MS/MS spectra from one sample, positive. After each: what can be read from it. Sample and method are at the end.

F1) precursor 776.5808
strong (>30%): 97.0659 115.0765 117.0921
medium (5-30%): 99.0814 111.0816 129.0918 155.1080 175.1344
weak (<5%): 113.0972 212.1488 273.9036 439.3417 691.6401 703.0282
By mass alone: 155.1080 C9H15O2+, 117.0921 C6H13O2+, 115.0765 C6H11O2+, 111.0816 C7H11O+, 99.0814 C6H11O+, 97.0659 C6H9O+. Observed at 1095 s.

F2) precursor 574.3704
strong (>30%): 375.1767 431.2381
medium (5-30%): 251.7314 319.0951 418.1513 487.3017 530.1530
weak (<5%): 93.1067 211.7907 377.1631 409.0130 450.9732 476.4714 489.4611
Candidate ion formulas, none certain: C33H53NO5P+, score 0.17. Observed at 1179 s.

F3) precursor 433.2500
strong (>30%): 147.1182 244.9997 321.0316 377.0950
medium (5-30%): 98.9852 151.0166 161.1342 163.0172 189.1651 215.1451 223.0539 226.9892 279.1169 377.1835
By mass alone: 161.1342 C12H17+, 147.1182 C11H15+. Observed at 1196 s.

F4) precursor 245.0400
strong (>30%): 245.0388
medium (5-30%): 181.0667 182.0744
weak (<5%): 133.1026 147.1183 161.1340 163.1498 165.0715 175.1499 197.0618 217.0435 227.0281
Ion formula probably C14H10ClO2+. (p = 0.66). Observed at 1196 s.
Peak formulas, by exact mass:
  m/z 165.0715 C13H9+ (loss of CHClO2)
  m/z 181.0667 C13H9O+ (loss of CHClO)
  m/z 182.0744 C13H10O+•
  m/z 197.0618 C13H9O2+ (loss of CHCl)
  m/z 217.0435 C13H10ClO+ (loss of CO)
  m/z 227.0281 C14H8ClO+ (loss of H2O)
  m/z 245.0388 C14H10ClO2+ (precursor)

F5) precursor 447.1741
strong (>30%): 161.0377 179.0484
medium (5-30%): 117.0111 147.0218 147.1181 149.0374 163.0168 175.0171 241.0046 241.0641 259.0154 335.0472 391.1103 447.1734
Precursor loses C4H8 to 391.1103. By mass alone: 147.1181 C11H15+. Candidate ion formulas, none certain: C20H33O7P2+, score 0.22. Observed at 1212 s.

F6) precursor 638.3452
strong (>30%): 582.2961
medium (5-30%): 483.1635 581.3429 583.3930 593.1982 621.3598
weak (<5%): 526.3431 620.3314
Candidate ion formulas, none certain: C33H54NO7P2+, score 0.84. Top candidate: [M+H]+ of C33H53NO7P2. Observed at 1268 s.

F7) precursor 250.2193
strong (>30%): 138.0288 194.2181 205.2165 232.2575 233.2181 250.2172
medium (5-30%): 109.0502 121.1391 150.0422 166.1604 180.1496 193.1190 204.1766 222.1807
Precursor loses C2H6O to 204.1766. By mass alone: 166.1604 C11H20N+. Observed at 1279 s.

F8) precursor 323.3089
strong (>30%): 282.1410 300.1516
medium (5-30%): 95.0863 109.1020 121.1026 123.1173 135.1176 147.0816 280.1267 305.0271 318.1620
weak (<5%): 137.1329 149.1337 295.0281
By mass alone: 123.1173 C9H15+, 121.1026 C9H13+, 109.1020 C8H13+, 95.0863 C7H11+. Observed at 1363 s.

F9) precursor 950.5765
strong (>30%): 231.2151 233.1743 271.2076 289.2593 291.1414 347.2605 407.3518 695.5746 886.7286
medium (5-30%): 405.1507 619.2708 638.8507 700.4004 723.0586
Ion formula probably C47H84NO18+. Observed at 1391 s.

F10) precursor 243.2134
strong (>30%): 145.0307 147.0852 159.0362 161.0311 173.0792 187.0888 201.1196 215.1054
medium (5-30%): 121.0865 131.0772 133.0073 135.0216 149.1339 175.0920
By mass alone: 149.1339 C11H17+. Observed at 1422 s.

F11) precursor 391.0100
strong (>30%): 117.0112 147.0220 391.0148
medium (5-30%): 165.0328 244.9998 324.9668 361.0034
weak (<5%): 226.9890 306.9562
Candidate ion formulas, none certain: C10H14N2NaO9P2+, score 0.26. Observed at 1482 s.

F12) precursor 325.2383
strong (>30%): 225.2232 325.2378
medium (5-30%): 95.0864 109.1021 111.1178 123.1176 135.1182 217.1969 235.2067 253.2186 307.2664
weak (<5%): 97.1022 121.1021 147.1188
By mass alone: 135.1182 C10H15+, 123.1176 C9H15+, 111.1178 C8H15+, 109.1021 C8H13+, 95.0864 C7H11+. Observed at 1500 s.

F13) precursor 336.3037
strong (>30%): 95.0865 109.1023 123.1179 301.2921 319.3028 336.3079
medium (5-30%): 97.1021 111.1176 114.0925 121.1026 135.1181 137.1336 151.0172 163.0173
By mass alone: 137.1336 C10H17+, 135.1181 C10H15+, 123.1179 C9H15+, 121.1026 C9H13+, 114.0925 C6H12NO+, 111.1176 C8H15+, 109.1023 C8H13+, 97.1021 C7H13+, 95.0865 C7H11+. Observed at 1527 s.

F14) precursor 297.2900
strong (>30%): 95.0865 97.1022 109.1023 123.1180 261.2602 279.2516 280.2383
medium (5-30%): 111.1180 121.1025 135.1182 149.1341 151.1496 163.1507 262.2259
By mass alone: 151.1496 C11H19+, 123.1180 C9H15+, 111.1180 C8H15+, 109.1023 C8H13+, 97.1022 C7H13+, 95.0865 C7H11+. Observed at 1631 s.

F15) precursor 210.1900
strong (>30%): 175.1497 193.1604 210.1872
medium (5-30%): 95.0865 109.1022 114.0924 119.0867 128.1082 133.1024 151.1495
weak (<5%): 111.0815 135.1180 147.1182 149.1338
Likely formula C13H23NO ([M+H]+, ion C13H24NO+). (p = 0.86). Observed at 1679 s.
Peak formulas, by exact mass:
  m/z 95.0865 C7H11+
  m/z 109.1022 C8H13+
  m/z 111.0815 C7H11O+ (loss of C6H13N)
  m/z 114.0924 C6H12NO+ (loss of C7H12)
  m/z 128.1082 C7H14NO+ (loss of C6H10)
  m/z 133.1024 C10H13+ (loss of C3H11NO)
  m/z 135.1180 C10H15+ (loss of C3H9NO)
  m/z 147.1182 C11H15+ (loss of C2H9NO)
  m/z 149.1338 C11H17+ (loss of C2H7NO)
  m/z 151.1495 C11H19+ (loss of C2H5NO)
  m/z 175.1497 C13H19+ (loss of H2O + NH3)
  m/z 193.1604 C13H21O+ (loss of NH3)
  m/z 210.1872 C13H24NO+ (precursor)

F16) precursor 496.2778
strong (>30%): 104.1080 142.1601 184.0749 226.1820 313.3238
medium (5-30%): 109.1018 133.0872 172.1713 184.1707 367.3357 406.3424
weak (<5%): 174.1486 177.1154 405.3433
By mass alone: 172.1713 C10H22NO+, 142.1601 C9H20N+, 133.0872 C6H13O3+, 109.1018 C8H13+, 104.1080 C5H14NO+. Commonly read as 133.0872 (polyethylene glycol unit), 104.1080 (choline), though other structures fit. Observed at 1701 s.

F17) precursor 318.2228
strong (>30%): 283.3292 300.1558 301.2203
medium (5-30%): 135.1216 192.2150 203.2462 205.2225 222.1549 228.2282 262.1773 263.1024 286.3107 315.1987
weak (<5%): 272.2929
Ion formula probably C18H33KNO+. Another ion of the same compound would help confirm this. Observed at 1708 s.

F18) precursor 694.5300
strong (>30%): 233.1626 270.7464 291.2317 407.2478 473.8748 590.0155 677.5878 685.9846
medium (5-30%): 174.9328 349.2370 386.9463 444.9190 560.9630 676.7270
Reads as inorganic or metal-containing ion. (p = 0.65). Observed at 1780 s.

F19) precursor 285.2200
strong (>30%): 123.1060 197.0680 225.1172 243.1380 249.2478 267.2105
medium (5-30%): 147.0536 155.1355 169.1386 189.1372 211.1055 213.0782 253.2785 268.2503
Likely formula C15H28N2O3 ([M+H]+, ion C15H29N2O3+). Much of the strong signal is not assigned to this ion. Observed at 1786 s.

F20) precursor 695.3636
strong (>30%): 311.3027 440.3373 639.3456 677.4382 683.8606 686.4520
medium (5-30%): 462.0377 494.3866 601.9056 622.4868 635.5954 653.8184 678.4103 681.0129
Ion formula probably C35H57N2O8P2+. Another ion of the same compound would help confirm this. Observed at 1839 s.

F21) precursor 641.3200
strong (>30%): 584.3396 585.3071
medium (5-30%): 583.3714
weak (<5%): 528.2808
No annotation. Observed at 1885 s.

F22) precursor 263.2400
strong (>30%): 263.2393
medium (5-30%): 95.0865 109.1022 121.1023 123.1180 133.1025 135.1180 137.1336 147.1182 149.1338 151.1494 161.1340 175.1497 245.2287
Ion formula C18H31O+; adduct and structure open. Likely class: Fatty Acyls. (p = 1.00). Observed at 1900 s.
Peak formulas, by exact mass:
  m/z 95.0865 C7H11+
  m/z 109.1022 C8H13+
  m/z 121.1023 C9H13+
  m/z 123.1180 C9H15+
  m/z 133.1025 C10H13+
  m/z 135.1180 C10H15+
  m/z 137.1336 C10H17+
  m/z 147.1182 C11H15+
  m/z 149.1338 C11H17+
  m/z 151.1494 C11H19+
  m/z 161.1340 C12H17+
  m/z 175.1497 C13H19+ (loss of C5H12O)
  m/z 245.2287 C18H29+ (loss of H2O)
  m/z 263.2393 C18H31O+ (precursor)

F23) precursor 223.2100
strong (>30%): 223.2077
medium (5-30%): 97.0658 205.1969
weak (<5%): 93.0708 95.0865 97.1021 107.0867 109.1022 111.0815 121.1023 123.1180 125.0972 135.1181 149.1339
Not annotated. Observed at 1939 s.

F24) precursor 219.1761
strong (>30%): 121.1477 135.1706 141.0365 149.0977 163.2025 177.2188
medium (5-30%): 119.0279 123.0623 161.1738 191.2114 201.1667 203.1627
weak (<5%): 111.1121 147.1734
Ion formula probably C15H23O+. Much of the strong signal is not assigned to this ion. Observed at 2065 s.

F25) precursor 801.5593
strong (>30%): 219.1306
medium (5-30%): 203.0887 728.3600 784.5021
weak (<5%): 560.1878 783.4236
Ion formula probably C48H73N4O6+. Another ion of the same compound would help confirm this. Much of the strong signal is not assigned to this ion. Observed at 2071 s.

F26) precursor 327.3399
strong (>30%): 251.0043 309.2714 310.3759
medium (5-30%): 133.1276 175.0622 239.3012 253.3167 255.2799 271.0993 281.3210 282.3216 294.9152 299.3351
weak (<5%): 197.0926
Ion formula C20H43N2O+; adduct and structure open. This scan alone may not settle the call. Much of the strong signal is not assigned to this ion. Observed at 2073 s.

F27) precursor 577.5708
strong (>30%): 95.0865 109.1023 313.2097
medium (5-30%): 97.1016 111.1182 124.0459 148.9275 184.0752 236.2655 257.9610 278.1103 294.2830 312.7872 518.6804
By mass alone: 111.1182 C8H15+, 109.1023 C8H13+, 97.1016 C7H13+, 95.0865 C7H11+. Observed at 2080 s.

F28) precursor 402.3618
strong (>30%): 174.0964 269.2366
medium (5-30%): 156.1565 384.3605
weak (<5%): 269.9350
Ion formula probably C23H48NO4+. (p = 0.51). Observed at 2203 s.
Structure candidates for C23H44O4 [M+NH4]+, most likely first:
  22-methoxy-22-oxodocosanoic acid, COC(=O)CCCCCCCCCCCCCCCCCCCCC(=O)O, p=0.12
  something else, p=0.88

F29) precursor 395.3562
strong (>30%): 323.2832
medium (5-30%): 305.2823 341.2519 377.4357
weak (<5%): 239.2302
Ion formula C25H47O3+; adduct and structure open. This scan alone may not settle the call. Much of the strong signal is not assigned to this ion. Observed at 2324 s.

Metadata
Source: Mus musculus
Acquired on: LTQ Orbitrap Velos
Preparation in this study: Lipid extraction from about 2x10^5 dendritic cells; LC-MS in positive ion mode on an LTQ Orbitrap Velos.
Material: dendritic cells
Method: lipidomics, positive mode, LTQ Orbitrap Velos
Time: 12 h
Treatment: mock inoculum
Study: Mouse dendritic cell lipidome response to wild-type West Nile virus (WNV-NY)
Keywords: omics, proteomics, West Nile virus
